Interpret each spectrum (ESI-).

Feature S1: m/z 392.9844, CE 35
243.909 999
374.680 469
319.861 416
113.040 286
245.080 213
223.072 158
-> Reads as inorganic or metal-containing ion. Estimated probability 0.65. Observed at 11.6 min.

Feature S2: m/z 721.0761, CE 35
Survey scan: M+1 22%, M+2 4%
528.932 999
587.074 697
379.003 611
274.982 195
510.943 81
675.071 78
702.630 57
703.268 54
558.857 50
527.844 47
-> Candidate ion formulas, none certain: C25H26N2O21P- (score 0.29, explains 68%). Observed at 16.2 min.

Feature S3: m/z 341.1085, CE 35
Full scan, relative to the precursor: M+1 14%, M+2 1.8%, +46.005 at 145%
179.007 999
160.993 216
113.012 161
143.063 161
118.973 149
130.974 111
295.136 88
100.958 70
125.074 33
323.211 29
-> Best ion formula, uncertain: C12H21O11-. This ion alone may not settle the call. Some main peaks are unassigned, so the spectrum may be mixed. Observed at 18.3 min.

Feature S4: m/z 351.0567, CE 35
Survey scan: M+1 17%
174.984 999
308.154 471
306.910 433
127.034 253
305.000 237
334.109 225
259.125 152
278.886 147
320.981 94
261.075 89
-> Best ion formula, uncertain: C12H15O12-. This ion alone may not settle the call. Some main peaks are unassigned, so the spectrum may be mixed. Observed at 18.8 min.

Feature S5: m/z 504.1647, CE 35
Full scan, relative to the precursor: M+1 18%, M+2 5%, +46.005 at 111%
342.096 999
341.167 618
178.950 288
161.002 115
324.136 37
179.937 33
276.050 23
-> Best ion formula, uncertain: C18H31O16-. The selected precursor is its M+1 isotope peak. Observed at 20.4 min.

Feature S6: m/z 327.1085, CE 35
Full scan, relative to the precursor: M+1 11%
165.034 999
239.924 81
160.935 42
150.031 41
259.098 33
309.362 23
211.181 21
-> Candidate ion formulas, none certain: C15H19O8- (score 0.81, explains 41%). The first would be C15H20O8 as [M-H]-. Observed at 28.7 min.

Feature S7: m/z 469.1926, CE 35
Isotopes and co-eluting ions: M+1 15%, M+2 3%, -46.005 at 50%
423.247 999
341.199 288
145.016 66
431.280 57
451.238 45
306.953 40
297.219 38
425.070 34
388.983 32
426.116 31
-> Best ion formula, uncertain: C19H33O13-. This ion alone may not settle the call. Some main peaks are unassigned, so the spectrum may be mixed. Observed at 31.4 min.

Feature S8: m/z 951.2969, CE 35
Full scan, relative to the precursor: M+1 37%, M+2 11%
475.241 999
775.300 73 C35H51O19-
932.613 37
570.947 21
933.531 21
457.256 21
-> Best ion formula, uncertain: C40H55O26-. A better scan would help confirm this. Estimated probability 0.83. Observed at 31.5 min.

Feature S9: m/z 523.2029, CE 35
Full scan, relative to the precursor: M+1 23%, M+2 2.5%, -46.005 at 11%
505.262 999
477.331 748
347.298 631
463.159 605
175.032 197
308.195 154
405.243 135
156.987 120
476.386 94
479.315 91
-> Best ion formula, uncertain: C22H35O14-. A better scan would help confirm this. Some main peaks are unassigned, so the spectrum may be mixed. Observed at 34.0 min.

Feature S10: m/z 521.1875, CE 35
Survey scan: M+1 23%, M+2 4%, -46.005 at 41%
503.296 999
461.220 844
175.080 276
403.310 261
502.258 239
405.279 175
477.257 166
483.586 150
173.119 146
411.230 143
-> Best ion formula, uncertain: C22H33O14-. Some main peaks are unassigned, so the spectrum may be mixed. Observed at 34.5 min.

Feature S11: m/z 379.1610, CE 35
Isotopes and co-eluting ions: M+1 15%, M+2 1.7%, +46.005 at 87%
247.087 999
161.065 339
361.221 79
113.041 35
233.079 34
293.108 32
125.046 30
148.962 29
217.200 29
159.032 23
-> Best ion formula, uncertain: C16H27O10-. Some main peaks are unassigned, so the spectrum may be mixed. Observed at 34.7 min.

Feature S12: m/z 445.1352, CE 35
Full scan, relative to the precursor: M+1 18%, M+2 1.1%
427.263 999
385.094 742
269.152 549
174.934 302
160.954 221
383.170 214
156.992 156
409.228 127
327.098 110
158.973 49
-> Composition C19H25O12-; not identified further. A better scan would help confirm this. Some main peaks are unassigned, so the spectrum may be mixed. Observed at 35.3 min.

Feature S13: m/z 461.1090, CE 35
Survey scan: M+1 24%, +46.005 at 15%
299.077 999 C13H15O8-
298.126 452
301.130 167
313.109 133 C18H17O5-
297.356 97
341.072 88
353.154 46
371.108 42
300.132 32
329.313 31
-> Best ion formula, uncertain: C22H21O11-. Estimated probability 0.69. Observed at 36.8 min.

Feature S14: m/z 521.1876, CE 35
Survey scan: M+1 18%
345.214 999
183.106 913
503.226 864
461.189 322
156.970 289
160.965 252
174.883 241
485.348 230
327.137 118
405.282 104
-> Composition C22H33O14-; not identified further. A better scan would help confirm this. Some main peaks are unassigned, so the spectrum may be mixed. Observed at 36.8 min.

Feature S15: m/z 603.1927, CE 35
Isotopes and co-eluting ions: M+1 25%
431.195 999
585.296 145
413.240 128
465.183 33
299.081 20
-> Candidate ion formulas, none certain: C34H30F3N2O3S- (score 0.36, explains 83%). Observed at 37.8 min.

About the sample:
Listed for the study as a whole: Petroselinum crispum, blank sample
Acquired on: LTQ-FT (Thermo Fisher Scientific)
This injection: cultivar: Paramount; tissue: shoot; treatment: greenhouse grown, 34S labeled; organism: Petroselinum crispum
Data set: LC-MS analysis of parsley
